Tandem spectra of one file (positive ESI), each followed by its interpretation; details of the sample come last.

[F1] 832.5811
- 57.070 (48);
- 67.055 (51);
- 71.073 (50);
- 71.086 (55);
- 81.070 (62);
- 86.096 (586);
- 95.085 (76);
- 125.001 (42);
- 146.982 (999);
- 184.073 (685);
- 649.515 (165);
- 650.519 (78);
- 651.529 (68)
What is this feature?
Likely formula C46H84NO8P ([M+Na]+, ion C46H84NNaO8P+). (p = 0.83). Eluted at 6.6 min.
Fragment ions: 57.070: C4H9+; 67.055: C5H7+; 71.086: C5H11+; 81.070: C6H9+; 86.096: C5H12N+; 95.085: C7H11+; 146.982: C2H5NaO4P+

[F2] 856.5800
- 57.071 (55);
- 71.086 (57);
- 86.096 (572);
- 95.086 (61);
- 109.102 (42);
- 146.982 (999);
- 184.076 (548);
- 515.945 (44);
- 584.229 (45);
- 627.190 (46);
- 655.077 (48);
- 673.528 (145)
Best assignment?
Tentatively the lipid PC 40:6 (C48H84NO8P, [M+Na]+). (p = 0.50). Eluted at 6.7 min.
Fragment ions: 57.071: C4H9+; 71.086: C5H11+; 86.096: C5H12N+; 95.086: C7H11+; 109.102: C8H13+; 146.982: C2H5NaO4P+; 184.076: C12H10NO+

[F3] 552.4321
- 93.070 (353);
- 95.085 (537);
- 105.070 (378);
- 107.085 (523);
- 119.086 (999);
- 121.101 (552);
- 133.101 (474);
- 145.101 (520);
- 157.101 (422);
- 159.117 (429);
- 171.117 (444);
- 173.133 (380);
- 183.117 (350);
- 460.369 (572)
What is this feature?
Fragments with one fitting formula: 173.133 C13H17+, 171.117 C13H15+, 159.117 C12H15+, 157.101 C12H13+, 145.101 C11H13+, 133.101 C10H13+, 121.101 C9H13+, 119.086 C9H11+, 107.085 C8H11+, 105.070 C8H9+, 95.085 C7H11+, 93.070 C7H9+. No formula scored well. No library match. Eluted at 6.7 min.

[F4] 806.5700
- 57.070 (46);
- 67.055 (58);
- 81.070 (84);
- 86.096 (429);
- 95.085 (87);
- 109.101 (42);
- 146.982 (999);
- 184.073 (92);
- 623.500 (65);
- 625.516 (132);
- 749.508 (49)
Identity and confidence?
Likely formula C44H82NO8P ([M+Na]+, ion C44H82NNaO8P+). Likely class: Glycerophospholipids. (p = 0.82). Eluted at 6.7 min.
Fragment ions: 57.070: C4H9+; 67.055: C5H7+; 81.070: C6H9+; 86.096: C5H12N+; 95.085: C7H11+; 109.101: C8H13+; 146.982: C2H5NaO4P+; 749.508: C41H75NaO8P+

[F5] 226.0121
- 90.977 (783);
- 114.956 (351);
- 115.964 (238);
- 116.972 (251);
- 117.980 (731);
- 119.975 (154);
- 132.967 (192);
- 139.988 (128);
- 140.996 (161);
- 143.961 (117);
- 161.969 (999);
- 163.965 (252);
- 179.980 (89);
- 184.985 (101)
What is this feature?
Reads as inorganic or metal-containing ion. (p = 0.80). Eluted at 6.7 min.

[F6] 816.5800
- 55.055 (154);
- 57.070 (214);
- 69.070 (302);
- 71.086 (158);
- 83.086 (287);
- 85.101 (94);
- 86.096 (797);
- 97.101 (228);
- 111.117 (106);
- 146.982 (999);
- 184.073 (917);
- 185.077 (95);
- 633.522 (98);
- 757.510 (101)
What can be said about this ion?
Fragments with one fitting formula: 111.117 C8H15+, 97.101 C7H13+, 86.096 C5H12N+, 85.101 C6H13+, 83.086 C6H11+, 71.086 C5H11+, 69.070 C5H9+, 57.070 C4H9+, 55.055 C4H7+. No formula scored well. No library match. Eluted at 6.7 min.

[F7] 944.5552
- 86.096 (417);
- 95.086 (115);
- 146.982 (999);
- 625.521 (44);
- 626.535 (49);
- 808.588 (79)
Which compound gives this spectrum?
Fragments with one fitting formula: 95.086 C7H11+, 86.096 C5H12N+. No formula scored well. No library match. Eluted at 6.8 min.

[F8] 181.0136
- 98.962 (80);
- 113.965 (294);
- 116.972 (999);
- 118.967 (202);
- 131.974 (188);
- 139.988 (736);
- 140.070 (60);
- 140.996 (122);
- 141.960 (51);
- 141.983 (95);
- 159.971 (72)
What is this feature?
Reads as inorganic or metal-containing ion. (p = 0.80). Eluted at 6.8 min.

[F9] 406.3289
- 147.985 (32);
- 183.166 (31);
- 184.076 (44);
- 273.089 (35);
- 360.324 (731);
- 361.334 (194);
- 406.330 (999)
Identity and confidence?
Ion formula probably C23H45NNaO3+. (p = 0.50). Eluted at 6.8 min.
Fragment ions: 360.324: C22H43NNaO+; 406.330: precursor

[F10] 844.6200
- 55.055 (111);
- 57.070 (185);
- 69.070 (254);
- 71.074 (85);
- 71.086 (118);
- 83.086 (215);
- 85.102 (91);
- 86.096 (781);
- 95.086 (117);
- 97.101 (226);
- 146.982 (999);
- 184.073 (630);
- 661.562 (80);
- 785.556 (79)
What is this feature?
Tentatively the lipid PC O-40:5 (C48H88NO7P, [M+Na]+). Another ion of the same compound would help confirm this. (p = 0.56). Eluted at 6.8 min.
Fragment ions: 55.055: C4H7+; 57.070: C4H9+; 69.070: C5H9+; 71.086: C5H11+; 83.086: C6H11+; 85.102: C6H13+; 86.096: C5H12N+; 95.086: C7H11+; 97.101: C7H13+; 146.982: C2H5NaO4P+

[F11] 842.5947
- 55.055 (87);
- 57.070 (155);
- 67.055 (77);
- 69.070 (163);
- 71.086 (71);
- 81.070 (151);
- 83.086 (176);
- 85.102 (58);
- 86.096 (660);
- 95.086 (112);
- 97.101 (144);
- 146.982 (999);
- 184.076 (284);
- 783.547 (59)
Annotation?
Ion formula probably C46H85NO10P+. (p = 0.57). Eluted at 6.8 min.
Fragment ions: 55.055: C4H7+; 57.070: C4H9+; 67.055: C5H7+; 69.070: C5H9+; 71.086: C5H11+; 81.070: C6H9+; 83.086: C6H11+; 85.102: C6H13+; 86.096: C5H12N+; 95.086: C7H11+; 97.101: C7H13+; 184.076: C12H10NO+

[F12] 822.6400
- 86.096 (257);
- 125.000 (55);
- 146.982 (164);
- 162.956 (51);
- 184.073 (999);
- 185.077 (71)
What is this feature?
Probably PC O-40:5, C48H88NO7P, as [M+H]+. (p = 0.89). Eluted at 6.8 min.
Fragment ions: 86.096: C5H12N+; 125.000: C2H6O4P+; 184.073: C5H15NO4P+

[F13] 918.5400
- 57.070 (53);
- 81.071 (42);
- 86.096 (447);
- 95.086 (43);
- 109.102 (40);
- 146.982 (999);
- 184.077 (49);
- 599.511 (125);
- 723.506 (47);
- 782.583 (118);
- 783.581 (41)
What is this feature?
Fragments with one fitting formula: 86.096 C5H12N+, 57.070 C4H9+. No formula scored well. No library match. Eluted at 6.9 min.

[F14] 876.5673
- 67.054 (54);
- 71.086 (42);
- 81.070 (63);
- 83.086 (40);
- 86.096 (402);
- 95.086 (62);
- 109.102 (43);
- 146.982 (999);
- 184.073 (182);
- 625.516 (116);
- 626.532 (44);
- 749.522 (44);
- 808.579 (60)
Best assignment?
Fragments with one fitting formula: 95.086 C7H11+, 86.096 C5H12N+, 81.070 C6H9+, 67.054 C5H7+. No formula scored well. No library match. Eluted at 6.9 min.

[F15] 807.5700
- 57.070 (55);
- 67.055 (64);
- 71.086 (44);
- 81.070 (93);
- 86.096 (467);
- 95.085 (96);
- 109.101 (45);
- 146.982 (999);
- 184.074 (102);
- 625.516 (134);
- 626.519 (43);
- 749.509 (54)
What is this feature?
Ion formula probably C44H82NNaO8P+. The selected precursor is its M+1 isotope peak. (p = 0.51). Eluted at 6.9 min.

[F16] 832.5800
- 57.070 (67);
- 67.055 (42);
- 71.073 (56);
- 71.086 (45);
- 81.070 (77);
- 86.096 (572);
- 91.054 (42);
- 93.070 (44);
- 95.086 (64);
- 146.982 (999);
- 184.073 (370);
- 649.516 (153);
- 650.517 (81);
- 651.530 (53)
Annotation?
Likely formula C46H84NO8P ([M+Na]+, ion C46H84NNaO8P+). (p = 0.85). Eluted at 6.9 min.
Fragment ions: 57.070: C4H9+; 67.055: C5H7+; 71.086: C5H11+; 81.070: C6H9+; 86.096: C5H12N+; 91.054: C7H7+; 93.070: C7H9+; 95.086: C7H11+; 146.982: C2H5NaO4P+

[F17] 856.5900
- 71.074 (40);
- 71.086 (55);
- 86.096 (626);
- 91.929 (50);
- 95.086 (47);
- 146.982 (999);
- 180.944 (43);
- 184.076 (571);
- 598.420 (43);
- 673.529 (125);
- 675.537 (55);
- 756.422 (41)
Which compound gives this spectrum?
Fragments with one fitting formula: 86.096 C5H12N+, 71.086 C5H11+. No formula scored well. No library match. Eluted at 6.9 min.

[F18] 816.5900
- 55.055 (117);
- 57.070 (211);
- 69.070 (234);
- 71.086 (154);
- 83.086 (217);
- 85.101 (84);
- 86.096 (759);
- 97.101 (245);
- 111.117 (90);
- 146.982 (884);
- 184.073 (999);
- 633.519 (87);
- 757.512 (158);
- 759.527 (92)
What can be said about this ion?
Ion formula probably C48H83NO7P+. Another ion of the same compound would help confirm this. (p = 0.67). Eluted at 6.9 min.
Fragment ions: 55.055: C4H7+; 57.070: C4H9+; 69.070: C5H9+; 71.086: C5H11+; 83.086: C6H11+; 85.101: C6H13+; 86.096: C5H12N+; 97.101: C7H13+; 111.117: C8H15+; 184.073: C5H15NO4P+; 757.512: C45H74O7P+

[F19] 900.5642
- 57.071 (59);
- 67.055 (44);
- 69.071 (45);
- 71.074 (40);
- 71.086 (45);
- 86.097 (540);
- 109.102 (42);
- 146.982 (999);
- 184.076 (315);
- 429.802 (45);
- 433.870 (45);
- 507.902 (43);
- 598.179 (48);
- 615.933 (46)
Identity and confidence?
Fragments with one fitting formula: 86.097 C5H12N+, 57.071 C4H9+. No formula scored well. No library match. Eluted at 6.9 min.

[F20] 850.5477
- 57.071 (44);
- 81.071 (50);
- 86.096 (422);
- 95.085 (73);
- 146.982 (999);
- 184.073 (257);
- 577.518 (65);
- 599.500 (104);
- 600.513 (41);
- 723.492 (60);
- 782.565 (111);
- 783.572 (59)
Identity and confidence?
Fragments with one fitting formula: 95.085 C7H11+, 86.096 C5H12N+. No formula scored well. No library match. Eluted at 7.0 min.

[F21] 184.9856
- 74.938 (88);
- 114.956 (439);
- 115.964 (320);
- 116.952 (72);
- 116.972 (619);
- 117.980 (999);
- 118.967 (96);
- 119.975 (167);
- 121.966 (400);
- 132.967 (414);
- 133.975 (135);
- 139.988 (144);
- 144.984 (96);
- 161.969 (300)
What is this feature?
Reads as inorganic or metal-containing ion. (p = 0.80). Eluted at 7.0 min.

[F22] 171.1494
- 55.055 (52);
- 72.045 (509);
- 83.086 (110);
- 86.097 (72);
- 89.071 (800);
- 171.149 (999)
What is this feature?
Likely formula C9H18N2O ([M+H]+, ion C9H19N2O+). (p = 0.89). Eluted at 7.1 min.
Candidates for C9H18N2O [M+H]+, with the chance of each: 3-Cyclohexyl-1,1-dimethylurea, CN(C)C(=O)NC1CCCCC1, p=0.28; none of these, p=0.72
Fragment ions: 55.055: C4H7+; 72.045: C3H6NO+; 83.086: C6H11+; 86.097: C5H12N+; 89.071: C3H9N2O+; 171.149: precursor

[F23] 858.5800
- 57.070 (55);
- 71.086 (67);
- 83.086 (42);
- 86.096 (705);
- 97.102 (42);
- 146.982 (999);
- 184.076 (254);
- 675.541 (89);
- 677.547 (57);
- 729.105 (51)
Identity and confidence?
Ion formula probably C46H85NO11P+. This scan alone may not settle the call. Some main peaks are unassigned, so the spectrum may be mixed. Eluted at 7.1 min.

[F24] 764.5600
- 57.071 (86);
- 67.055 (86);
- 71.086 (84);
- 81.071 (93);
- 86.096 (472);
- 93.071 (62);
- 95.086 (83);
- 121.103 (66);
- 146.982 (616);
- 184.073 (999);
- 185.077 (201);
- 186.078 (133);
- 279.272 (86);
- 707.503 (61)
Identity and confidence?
Ion formula probably C42H80NNaO7P+. (p = 0.85). Eluted at 7.1 min.
Fragment ions: 57.071: C4H9+; 67.055: C5H7+; 71.086: C5H11+; 81.071: C6H9+; 86.096: C5H12N+; 93.071: C7H9+; 95.086: C7H11+; 146.982: C2H5NaO4P+

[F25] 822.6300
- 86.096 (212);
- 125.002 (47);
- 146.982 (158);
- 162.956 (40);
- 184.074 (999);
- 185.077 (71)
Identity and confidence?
Ion formula probably C48H87NO7P+. The selected precursor is its M+2 isotope peak. (p = 0.56). Eluted at 7.2 min.

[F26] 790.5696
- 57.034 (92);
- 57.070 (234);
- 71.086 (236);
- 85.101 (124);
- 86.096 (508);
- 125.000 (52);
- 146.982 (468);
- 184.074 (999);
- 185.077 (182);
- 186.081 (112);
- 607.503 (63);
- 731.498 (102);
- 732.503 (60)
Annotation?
Ion formula probably C44H82NNaO7P+. (p = 0.56). Eluted at 7.2 min.
Fragment ions: 57.034: C3H5O+; 57.070: C4H9+; 71.086: C5H11+; 85.101: C6H13+; 86.096: C5H12N+; 146.982: C2H5NaO4P+; 731.498: C41H73NaO7P+

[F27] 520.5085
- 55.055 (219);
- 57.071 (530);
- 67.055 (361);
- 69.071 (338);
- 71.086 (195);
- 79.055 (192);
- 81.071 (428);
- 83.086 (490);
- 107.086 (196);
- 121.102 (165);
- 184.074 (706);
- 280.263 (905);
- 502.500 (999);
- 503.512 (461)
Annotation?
Mass differences fit H2O to 502.500. Fragments with one fitting formula: 107.086 C8H11+, 83.086 C6H11+, 79.055 C6H7+, 71.086 C5H11+, 69.071 C5H9+, 67.055 C5H7+, 57.071 C4H9+, 55.055 C4H7+. No formula scored well. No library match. Eluted at 7.2 min.

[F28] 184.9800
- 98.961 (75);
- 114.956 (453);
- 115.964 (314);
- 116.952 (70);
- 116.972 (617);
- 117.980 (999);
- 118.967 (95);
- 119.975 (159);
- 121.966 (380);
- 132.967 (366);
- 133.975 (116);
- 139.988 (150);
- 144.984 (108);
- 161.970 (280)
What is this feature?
Reads as inorganic or metal-containing ion. (p = 0.80). Eluted at 7.2 min.

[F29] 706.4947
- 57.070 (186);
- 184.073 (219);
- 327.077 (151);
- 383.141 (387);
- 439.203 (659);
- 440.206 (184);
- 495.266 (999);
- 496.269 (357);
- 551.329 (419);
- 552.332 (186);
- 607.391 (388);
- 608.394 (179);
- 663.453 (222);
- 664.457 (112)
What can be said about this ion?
Fragments with one fitting formula: 57.070 C4H9+. Ranked ion formulas (unconfirmed): C37H74NO7P2+ (96% of fragment height). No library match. Eluted at 7.2 min.

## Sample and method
Source: Homo sapiens
Mass spectrometer: Q Exactive
Preparation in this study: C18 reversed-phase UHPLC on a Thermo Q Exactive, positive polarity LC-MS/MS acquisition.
Material: blood plasma
Method: C18 RP-UHPLC, positive mode, Q Exactive
Dataset: ONR HumanStudy
Keywords: Sleep
Repository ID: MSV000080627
